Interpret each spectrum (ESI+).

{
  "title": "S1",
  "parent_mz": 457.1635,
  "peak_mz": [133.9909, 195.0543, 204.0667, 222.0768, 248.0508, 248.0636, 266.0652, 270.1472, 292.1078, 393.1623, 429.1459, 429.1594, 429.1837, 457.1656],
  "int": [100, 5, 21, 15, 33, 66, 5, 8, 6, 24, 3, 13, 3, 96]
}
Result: Unassigned. Retention time: 1166 s.

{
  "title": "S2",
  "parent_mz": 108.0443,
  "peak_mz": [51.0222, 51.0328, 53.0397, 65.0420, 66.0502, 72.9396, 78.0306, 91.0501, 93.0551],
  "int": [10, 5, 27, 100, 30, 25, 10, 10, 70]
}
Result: Ion formula probably C6H6NO+. Much of the strong signal is not assigned to this ion. Retention time: 1167 s.

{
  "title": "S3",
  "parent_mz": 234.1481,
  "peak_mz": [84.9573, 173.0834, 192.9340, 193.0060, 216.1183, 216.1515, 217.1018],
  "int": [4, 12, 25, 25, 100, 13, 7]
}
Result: Ion formula probably C14H20NO2+. Much of the strong signal is not assigned to this ion. Retention time: 1167 s.

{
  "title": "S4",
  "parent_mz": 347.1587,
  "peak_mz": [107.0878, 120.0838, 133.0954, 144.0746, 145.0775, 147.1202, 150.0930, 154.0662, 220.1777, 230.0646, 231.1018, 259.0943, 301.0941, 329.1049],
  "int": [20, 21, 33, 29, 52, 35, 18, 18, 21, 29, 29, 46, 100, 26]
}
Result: Unknown. Retention time: 1171 s.

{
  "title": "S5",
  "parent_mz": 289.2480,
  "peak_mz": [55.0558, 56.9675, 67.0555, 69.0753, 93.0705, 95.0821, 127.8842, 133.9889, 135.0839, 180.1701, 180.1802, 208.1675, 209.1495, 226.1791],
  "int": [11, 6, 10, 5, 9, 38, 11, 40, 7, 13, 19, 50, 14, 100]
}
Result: Small ions: 67.0555 C5H7+. Retention time: 1172 s.

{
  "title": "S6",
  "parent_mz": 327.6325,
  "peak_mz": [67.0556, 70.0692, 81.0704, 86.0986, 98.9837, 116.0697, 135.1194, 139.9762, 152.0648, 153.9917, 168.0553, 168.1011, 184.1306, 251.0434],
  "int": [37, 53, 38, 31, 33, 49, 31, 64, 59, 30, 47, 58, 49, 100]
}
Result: Small ions: 116.0697 C5H10NO2+, 81.0704 C6H9+. Retention time: 1174 s.

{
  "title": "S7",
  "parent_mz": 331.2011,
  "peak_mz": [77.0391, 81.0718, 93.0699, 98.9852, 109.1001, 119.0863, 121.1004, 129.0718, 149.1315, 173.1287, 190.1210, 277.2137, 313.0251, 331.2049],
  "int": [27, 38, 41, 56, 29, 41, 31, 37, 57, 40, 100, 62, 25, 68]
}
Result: Small ions: 119.0863 C9H11+, 93.0699 C7H9+, 77.0391 C6H5+. Retention time: 1175 s.

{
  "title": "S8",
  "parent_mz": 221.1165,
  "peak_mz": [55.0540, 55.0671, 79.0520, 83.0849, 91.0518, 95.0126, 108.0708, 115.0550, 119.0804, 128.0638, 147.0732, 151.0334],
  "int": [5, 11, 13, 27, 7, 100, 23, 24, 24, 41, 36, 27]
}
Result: C13H17O3+; most likely C13H16O3 as [M+H]+. No structure assigned. Much of the strong signal is not assigned to this ion. Retention time: 1176 s.

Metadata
Source given for the study: vinegar
Mass spectrometer: Agilent 5977B,  TripleTOF5600
Material: commercial vinegar
Data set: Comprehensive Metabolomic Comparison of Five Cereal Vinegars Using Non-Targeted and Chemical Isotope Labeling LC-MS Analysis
